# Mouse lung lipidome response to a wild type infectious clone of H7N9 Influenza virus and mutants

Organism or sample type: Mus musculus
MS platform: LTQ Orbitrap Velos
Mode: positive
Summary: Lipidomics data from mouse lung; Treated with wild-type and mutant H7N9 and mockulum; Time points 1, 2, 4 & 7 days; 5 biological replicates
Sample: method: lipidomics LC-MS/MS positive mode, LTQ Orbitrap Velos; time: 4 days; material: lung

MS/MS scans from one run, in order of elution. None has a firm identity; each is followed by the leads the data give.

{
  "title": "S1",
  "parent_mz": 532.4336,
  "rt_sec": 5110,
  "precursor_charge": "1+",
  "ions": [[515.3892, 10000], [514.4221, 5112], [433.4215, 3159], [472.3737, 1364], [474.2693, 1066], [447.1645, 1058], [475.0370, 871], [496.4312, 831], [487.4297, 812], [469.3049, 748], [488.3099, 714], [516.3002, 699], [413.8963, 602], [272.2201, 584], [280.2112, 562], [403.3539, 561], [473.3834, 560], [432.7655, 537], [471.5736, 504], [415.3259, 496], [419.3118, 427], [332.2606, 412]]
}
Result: Best ion formula, uncertain: C33H58NO4+. Some main peaks are unassigned, so the spectrum may be mixed.

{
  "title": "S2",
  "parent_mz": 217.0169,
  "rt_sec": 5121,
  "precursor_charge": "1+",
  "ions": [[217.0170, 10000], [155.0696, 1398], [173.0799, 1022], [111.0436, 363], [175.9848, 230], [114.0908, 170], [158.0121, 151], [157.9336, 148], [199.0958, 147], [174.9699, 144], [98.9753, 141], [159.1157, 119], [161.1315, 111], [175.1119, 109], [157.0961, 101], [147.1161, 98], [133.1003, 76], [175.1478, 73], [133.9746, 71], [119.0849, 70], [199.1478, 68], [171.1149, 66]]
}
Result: Losses from the precursor: C3H6 to 174.9699. Small ions: 111.0436 C6H7O2+. No formula scored well. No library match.

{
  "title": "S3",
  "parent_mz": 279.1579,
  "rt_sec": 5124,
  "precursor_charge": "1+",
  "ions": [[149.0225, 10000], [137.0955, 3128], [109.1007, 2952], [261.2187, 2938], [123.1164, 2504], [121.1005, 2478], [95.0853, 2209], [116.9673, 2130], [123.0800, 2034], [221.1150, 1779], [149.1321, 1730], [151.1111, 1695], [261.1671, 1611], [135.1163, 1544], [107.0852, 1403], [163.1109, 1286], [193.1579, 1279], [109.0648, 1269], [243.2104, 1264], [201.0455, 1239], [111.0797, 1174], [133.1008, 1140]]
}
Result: Ion C16H23O4+, likely [M+H]+ of C16H22O4; structure open. Likely class: Benzene and substituted derivatives.
Possible structures for C16H22O4 [M+H]+ (probability): Dibutyl phthalate, CCCCOC(=O)c1ccccc1C(=O)OCCCC (0.20); Diisobutyl phthalate, CC(C)COC(=O)c1ccccc1C(=O)OCC(C)C (0.08); MEHP, CCCCC(CC)COC(=O)c1ccccc1C(=O)O (0.08); Octyl hydrogen phthalate, CCCCCCCCOC(=O)c1ccccc1C(=O)O (0.05); something else (0.59)
Peak formulas, by exact mass: 95.0853 C7H11+; 107.0852 C8H11+; 109.0648 C7H9O+; 109.1007 C8H13+; 111.0797 C7H11O+; 121.1005 C9H13+; 123.0800 C8H11O+; 123.1164 C9H15+; 133.1008 C10H13+; 135.1163 C10H15+; 137.0955 C9H13O+; 149.0225 C8H5O3+; 149.1321 C11H17+; 151.1111 C10H15O+; 163.1109 C11H15O+; 193.1579 C13H21O+

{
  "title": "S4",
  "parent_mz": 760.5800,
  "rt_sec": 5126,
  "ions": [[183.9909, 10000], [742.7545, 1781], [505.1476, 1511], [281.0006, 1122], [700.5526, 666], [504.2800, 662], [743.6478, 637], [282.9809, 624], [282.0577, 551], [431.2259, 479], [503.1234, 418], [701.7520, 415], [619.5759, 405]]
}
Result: Best ion formula, uncertain: C42H83NO8P+.
Peak formulas, by exact mass: 183.9909 C7H5O4P+•; 619.5759 C37H80O4P+

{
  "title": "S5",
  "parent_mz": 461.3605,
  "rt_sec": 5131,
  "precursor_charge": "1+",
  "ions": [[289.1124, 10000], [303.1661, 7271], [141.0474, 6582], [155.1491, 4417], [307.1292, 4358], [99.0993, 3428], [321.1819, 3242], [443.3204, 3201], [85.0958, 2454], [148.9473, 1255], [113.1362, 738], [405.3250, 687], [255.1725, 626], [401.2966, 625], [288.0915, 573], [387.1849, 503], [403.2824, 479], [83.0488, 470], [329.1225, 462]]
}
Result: Ion formula C29H49O4+; adduct and structure open. A better scan would help confirm this. Some main peaks are unassigned, so the spectrum may be mixed.

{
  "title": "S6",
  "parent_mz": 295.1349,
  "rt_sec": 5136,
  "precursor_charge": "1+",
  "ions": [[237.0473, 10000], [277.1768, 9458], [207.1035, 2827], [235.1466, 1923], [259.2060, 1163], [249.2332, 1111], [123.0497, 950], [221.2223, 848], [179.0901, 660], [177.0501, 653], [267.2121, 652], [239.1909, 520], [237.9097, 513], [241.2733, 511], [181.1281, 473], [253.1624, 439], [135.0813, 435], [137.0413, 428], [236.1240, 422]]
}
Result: Likely siloxane background ion. A better scan would help confirm this.

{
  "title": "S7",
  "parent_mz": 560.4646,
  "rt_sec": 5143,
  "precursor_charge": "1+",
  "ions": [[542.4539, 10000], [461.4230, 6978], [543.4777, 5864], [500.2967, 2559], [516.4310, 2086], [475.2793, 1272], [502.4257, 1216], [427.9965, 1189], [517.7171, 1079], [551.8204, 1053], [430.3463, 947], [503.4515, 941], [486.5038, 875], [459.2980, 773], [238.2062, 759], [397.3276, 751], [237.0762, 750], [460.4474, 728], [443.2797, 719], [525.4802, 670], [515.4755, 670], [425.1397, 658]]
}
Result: Best ion formula, uncertain: C35H62NO4+.

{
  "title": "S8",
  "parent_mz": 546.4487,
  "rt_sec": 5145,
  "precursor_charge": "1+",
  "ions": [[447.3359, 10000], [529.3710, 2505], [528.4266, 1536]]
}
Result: Best ion formula, uncertain: C34H60NO4+. A better scan would help confirm this.

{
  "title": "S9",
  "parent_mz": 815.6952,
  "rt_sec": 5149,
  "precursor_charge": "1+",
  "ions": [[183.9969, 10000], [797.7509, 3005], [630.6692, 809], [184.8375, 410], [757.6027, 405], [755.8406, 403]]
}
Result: Best ion formula, uncertain: C47H96N2O6P+. Some main peaks are unassigned, so the spectrum may be mixed.

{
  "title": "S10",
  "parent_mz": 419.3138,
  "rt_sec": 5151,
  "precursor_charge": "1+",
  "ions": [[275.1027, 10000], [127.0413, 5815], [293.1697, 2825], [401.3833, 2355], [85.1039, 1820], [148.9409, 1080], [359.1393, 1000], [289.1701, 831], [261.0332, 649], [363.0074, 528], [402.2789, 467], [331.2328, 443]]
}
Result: Ion formula C26H43O4+; adduct and structure open. A better scan would help confirm this. Some main peaks are unassigned, so the spectrum may be mixed.

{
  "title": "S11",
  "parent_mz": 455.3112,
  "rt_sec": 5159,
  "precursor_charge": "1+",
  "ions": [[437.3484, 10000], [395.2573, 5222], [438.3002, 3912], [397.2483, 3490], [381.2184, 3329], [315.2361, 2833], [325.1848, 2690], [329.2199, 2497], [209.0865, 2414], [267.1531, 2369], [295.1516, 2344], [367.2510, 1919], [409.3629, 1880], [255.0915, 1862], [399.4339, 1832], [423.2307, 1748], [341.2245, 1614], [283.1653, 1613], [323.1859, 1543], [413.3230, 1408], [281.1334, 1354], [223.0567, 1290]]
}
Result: Best ion formula, uncertain: C27H44NaO4+. A better scan would help confirm this.

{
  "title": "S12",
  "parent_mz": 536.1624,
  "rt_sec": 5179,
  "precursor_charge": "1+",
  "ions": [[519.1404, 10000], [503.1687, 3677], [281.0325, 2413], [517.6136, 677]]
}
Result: Likely siloxane background ion. A better scan would help confirm this.

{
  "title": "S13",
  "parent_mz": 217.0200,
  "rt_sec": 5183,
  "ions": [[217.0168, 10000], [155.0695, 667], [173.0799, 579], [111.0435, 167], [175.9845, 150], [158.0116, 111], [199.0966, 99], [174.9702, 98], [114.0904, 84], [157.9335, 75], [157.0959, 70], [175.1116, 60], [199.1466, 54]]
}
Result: No formula scored well. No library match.

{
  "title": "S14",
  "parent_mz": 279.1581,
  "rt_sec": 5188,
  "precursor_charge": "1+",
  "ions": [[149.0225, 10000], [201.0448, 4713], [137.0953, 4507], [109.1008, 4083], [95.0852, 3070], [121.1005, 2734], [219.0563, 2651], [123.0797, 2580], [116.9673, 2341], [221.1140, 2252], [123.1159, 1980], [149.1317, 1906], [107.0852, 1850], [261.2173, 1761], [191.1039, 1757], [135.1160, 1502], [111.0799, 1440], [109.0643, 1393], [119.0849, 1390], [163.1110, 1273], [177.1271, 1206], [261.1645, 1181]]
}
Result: Ion C16H23O4+, likely [M+H]+ of C16H22O4; structure open. Likely class: Benzene and substituted derivatives.
Possible structures for C16H22O4 [M+H]+ (probability): Diisobutyl phthalate, CC(C)COC(=O)c1ccccc1C(=O)OCC(C)C (0.20); Dibutyl phthalate, CCCCOC(=O)c1ccccc1C(=O)OCCCC (0.14); MEHP, CCCCC(CC)COC(=O)c1ccccc1C(=O)O (0.04); di-sec-butyl phthalate, CCC(C)OC(=O)c1ccccc1C(=O)OC(C)CC (0.03); Di-tert-butyl phthalate, CC(C)(C)OC(=O)c1ccccc1C(=O)OC(C)(C)C (0.03); something else (0.56)
Peak formulas, by exact mass: 95.0852 C7H11+; 107.0852 C8H11+; 109.0643 C7H9O+; 109.1008 C8H13+; 111.0799 C7H11O+; 119.0849 C9H11+; 121.1005 C9H13+; 123.0797 C8H11O+; 123.1159 C9H15+; 135.1160 C10H15+; 137.0953 C9H13O+; 149.0225 C8H5O3+; 149.1317 C11H17+; 163.1110 C11H15O+; 177.1271 C12H17O+

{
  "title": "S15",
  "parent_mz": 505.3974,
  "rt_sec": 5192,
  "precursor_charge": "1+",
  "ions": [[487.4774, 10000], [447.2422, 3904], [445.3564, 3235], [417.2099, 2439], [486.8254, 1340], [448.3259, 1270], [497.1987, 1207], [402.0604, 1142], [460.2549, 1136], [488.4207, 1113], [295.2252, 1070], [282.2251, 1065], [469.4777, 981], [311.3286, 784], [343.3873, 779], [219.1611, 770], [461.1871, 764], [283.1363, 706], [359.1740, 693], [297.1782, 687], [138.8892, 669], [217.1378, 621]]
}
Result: Best ion formula, uncertain: C30H53N2O4+. A better scan would help confirm this. Some main peaks are unassigned, so the spectrum may be mixed.

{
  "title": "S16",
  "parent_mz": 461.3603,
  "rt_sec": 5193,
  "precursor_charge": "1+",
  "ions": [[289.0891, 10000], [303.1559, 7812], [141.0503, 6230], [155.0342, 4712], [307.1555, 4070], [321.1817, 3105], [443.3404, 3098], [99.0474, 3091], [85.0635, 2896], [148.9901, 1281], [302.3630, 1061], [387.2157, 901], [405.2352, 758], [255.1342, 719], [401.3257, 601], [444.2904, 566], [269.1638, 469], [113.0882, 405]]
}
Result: Ion formula C29H49O4+; adduct and structure open. A better scan would help confirm this. Some main peaks are unassigned, so the spectrum may be mixed.

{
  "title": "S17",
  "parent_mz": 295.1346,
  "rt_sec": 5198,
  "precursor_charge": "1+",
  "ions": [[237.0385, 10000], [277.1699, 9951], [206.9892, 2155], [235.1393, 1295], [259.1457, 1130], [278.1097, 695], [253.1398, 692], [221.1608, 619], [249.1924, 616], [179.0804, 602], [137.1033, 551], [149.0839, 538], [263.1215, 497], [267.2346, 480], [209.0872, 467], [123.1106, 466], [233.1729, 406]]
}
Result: Likely siloxane background ion. A better scan would help confirm this.

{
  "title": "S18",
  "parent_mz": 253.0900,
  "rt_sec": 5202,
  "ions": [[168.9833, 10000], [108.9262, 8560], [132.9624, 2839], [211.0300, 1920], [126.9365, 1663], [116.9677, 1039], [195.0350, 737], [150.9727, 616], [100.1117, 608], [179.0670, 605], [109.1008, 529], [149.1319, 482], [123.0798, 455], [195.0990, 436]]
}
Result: Small ions: 109.1008 C8H13+. No formula scored well. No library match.

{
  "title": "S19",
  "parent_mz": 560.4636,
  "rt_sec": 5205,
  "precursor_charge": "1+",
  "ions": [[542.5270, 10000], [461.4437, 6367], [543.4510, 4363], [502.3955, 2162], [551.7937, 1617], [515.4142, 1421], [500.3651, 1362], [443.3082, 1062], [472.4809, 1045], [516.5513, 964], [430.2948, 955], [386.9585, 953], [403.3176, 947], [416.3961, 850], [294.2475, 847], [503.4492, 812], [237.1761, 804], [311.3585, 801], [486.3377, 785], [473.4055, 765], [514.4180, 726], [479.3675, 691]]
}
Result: Best ion formula, uncertain: C35H62NO4+. A better scan would help confirm this. Some main peaks are unassigned, so the spectrum may be mixed.

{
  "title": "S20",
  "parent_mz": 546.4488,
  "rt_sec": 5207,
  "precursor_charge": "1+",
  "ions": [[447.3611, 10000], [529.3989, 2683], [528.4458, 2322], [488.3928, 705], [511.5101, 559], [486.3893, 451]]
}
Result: Best ion formula, uncertain: C34H60NO4+.
Peak formulas, by exact mass: 447.3611 C32H47O+

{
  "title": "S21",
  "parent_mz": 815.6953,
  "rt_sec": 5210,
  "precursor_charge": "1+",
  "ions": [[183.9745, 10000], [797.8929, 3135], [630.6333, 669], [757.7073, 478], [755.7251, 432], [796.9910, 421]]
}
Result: Best ion formula, uncertain: C47H96N2O6P+.

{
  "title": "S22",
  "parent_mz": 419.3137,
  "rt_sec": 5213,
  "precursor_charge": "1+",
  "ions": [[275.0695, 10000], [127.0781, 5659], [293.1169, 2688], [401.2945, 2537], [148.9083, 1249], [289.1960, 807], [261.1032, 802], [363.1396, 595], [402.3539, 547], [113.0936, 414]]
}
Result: Best ion formula, uncertain: C26H43O4+. A better scan would help confirm this. Some main peaks are unassigned, so the spectrum may be mixed.
